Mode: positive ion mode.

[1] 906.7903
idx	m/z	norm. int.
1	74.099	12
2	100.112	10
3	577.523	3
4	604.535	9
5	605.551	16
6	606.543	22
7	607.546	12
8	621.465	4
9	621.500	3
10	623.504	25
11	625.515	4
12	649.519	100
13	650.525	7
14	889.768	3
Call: Tentative composition C59H104NO5+. (p = 0.75). RT 635 s.
Peak formulas, by exact mass: m/z 605.551 C39H73O4+; m/z 606.543 C38H72NO4+; m/z 607.546 C42H71O2+; m/z 623.504 C41H67O4+; m/z 649.519 C43H69O4+

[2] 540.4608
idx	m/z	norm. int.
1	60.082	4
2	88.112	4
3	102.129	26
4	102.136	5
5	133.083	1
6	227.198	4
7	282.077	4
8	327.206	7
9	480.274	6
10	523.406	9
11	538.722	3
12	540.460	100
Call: Low-mass fragments fit 102.129 C6H16N+, 88.112 C5H14N+. No confident formula. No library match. RT 246 s.

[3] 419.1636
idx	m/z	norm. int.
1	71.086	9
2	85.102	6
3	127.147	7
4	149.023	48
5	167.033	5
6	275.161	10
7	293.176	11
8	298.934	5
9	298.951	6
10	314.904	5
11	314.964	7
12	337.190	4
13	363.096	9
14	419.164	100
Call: Low-mass fragments fit 127.147 C9H19+, 85.102 C6H13+, 71.086 C5H11+. Formula candidates: C21H27N2O5S+ (51% of fragment height). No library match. RT 282 s.

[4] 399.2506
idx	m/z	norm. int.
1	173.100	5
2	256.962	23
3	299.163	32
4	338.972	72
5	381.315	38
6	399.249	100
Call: Tentative composition C23H36NaO4+. RT 456 s.

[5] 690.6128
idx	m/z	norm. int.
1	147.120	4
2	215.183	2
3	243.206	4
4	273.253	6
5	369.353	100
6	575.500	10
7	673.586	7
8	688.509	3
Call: Probably CE 20:4, C47H76O2, as [M+NH4]+. (p = 0.79). RT 644 s.
Peak formulas, by exact mass: m/z 369.353 C27H45+

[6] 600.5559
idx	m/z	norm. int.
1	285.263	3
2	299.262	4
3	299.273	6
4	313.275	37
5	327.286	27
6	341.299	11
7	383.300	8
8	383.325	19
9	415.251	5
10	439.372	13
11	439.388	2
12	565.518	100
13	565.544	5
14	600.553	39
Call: Precursor loses H2O + NH3 to 565.518. Formula candidates: C36H74NO5+ (44% of fragment height). Assuming C36H74NO5+: main product ions: 565.518 C36H69O4+, 299.273 C22H35+. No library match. RT 492 s.

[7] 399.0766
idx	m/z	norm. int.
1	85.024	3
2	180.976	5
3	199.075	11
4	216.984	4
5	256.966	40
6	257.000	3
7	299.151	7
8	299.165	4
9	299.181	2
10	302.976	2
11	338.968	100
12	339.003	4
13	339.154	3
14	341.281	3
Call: Reads as inorganic or metal-containing ion. (p = 0.80). RT 91 s.

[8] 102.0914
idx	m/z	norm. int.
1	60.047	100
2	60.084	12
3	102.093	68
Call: Tentative composition C5H12NO+. RT 130 s.

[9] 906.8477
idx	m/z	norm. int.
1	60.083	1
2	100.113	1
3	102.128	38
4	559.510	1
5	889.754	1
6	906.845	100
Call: Tentative composition C57H112NO6+. (p = 0.90). RT 622 s.

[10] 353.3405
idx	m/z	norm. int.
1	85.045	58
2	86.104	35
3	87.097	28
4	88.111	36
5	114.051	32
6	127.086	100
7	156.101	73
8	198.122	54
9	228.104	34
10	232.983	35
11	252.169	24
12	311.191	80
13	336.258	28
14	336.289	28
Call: Low-mass fragments fit 88.111 C5H14N+. No confident formula. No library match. RT 314 s.

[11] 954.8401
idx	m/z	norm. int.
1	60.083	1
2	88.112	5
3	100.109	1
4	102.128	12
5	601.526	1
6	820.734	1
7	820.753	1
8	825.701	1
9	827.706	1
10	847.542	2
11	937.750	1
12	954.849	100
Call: Low-mass fragments fit 102.128 C6H16N+, 88.112 C5H14N+. No confident formula. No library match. RT 608 s.

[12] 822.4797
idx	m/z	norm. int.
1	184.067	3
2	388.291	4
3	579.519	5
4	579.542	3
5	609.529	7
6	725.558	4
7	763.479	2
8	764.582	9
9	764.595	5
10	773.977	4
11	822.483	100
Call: Tentative composition C48H69KN3O6+. Another ion of the same compound would help confirm this. RT 348 s.

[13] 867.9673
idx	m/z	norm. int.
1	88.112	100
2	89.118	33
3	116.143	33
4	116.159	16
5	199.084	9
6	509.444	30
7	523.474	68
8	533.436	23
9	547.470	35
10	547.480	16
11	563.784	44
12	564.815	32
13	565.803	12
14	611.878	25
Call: Low-mass fragments fit 116.143 C7H18N+, 88.112 C5H14N+. No confident formula. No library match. RT 604 s.

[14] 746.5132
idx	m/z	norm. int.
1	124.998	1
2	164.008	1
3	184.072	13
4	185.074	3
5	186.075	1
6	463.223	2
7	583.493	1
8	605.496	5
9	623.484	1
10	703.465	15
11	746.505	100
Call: Tentative composition C41H74NNaO7P+. Another ion of the same compound would help confirm this. (p = 0.79). RT 403 s.
Peak formulas, by exact mass: m/z 164.008 C2H8NNaO4P+; m/z 463.223 C23H37NaO6P+; m/z 703.465 C39H69NaO7P+ (C2H5N lost); m/z 746.505 precursor

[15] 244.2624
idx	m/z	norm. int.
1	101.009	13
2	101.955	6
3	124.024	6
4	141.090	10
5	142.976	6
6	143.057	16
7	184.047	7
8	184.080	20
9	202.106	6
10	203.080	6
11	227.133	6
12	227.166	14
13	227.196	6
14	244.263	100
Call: No confident formula. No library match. RT 59 s.

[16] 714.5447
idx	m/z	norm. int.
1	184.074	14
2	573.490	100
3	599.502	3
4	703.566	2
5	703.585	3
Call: Formula candidates: C40H77NO7P+ (78% of fragment height). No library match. RT 349 s.

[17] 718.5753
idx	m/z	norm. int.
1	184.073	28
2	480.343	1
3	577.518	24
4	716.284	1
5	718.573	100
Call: Ion C40H81NO7P+, likely [M+H]+ of C40H80NO7P; structure open. (p = 0.91). RT 410 s.
Peak formulas, by exact mass: m/z 184.073 C5H15NO4P+; m/z 577.518 C37H69O4+; m/z 718.573 precursor

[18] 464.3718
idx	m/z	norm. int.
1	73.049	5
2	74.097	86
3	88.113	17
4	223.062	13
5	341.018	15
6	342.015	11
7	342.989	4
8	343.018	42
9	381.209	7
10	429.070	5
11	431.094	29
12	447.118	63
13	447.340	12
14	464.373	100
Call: Tentative composition C28H50NO4+. A better scan would help confirm this. RT 484 s.

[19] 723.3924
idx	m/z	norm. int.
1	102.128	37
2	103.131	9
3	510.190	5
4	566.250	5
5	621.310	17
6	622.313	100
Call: Low-mass fragments fit 102.128 C6H16N+. No confident formula. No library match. RT 289 s.

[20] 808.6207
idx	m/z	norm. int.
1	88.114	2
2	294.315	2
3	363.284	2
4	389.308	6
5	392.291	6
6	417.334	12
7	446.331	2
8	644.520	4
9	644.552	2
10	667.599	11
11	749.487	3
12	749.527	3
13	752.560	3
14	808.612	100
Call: Precursor loses C4H8 to 752.560, C2H8NO4P to 667.599. No confident formula. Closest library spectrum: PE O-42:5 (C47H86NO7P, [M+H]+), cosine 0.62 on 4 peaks; too weak to name it. RT 483 s.

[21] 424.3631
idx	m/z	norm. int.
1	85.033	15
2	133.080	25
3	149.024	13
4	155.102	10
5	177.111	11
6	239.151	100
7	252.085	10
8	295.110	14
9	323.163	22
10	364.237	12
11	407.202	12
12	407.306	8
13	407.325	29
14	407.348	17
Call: Tentative composition C22H50NO6+. RT 139 s.

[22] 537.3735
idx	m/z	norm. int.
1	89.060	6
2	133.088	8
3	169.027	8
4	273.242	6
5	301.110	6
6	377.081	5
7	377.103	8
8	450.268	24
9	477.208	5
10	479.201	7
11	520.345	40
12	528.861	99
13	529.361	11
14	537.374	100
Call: Precursor loses NH3 to 520.345. Low-mass fragments fit 89.060 C4H9O2+. No confident formula. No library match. RT 147 s.

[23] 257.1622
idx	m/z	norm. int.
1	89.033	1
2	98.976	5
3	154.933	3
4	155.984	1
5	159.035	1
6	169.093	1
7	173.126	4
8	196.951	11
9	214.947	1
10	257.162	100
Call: The ion is C14H22N2NaO+. Another ion of the same compound would help confirm this. RT 41 s.

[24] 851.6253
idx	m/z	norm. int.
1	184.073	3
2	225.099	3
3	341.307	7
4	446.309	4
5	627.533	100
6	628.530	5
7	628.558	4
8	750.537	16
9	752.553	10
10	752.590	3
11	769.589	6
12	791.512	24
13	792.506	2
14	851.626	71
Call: Tentatively the lipid PC 38:4 (C46H84NO8P, [M+CH3CN+H]+). Another ion of the same compound would help confirm this. (p = 0.52). RT 419 s.
Peak formulas, by exact mass: m/z 628.530 C40H70NO4+; m/z 750.537 C47H75O5P+•; m/z 851.626 precursor

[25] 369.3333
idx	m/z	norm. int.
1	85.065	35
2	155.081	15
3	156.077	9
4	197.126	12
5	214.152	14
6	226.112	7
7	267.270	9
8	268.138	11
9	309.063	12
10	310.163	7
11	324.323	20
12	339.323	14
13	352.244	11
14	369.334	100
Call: Precursor loses CH2O to 339.323. Low-mass fragments fit 85.065 C5H9O+. No confident formula. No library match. RT 242 s.

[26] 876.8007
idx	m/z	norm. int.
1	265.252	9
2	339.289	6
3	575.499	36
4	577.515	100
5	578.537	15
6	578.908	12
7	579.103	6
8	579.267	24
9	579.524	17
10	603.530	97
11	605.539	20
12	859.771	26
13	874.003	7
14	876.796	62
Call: The ion is C55H106NO6+. A better scan would help confirm this. RT 637 s.

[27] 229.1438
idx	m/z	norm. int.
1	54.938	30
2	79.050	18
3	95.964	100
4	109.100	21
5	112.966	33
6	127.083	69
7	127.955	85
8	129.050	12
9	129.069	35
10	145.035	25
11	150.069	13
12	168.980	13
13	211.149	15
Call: Low-mass fragments fit 109.100 C8H13+. No confident formula. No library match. RT 133 s.

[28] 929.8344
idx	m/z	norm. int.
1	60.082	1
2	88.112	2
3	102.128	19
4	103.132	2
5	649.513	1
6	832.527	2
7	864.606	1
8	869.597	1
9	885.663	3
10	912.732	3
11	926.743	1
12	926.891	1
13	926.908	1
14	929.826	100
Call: Tentative composition C59H110NO6+. The selected precursor is its M+1 isotope peak. (p = 0.61). RT 603 s.

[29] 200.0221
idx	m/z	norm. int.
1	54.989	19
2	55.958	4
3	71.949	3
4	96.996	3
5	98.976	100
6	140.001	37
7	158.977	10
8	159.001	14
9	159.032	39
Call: Reads as calcium adduct ion (CaC6H10NO4+). (p = 0.80). RT 69 s.

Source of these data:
Species: Homo sapiens
Study design: Obese subfertile women underwent a very low energy diet with liquid meal replacement or standard dietary counseling and education. Plasma was profiled before and after the intervention to assess metabolic effects of weight reduction.
Sample: material: plasma
Study: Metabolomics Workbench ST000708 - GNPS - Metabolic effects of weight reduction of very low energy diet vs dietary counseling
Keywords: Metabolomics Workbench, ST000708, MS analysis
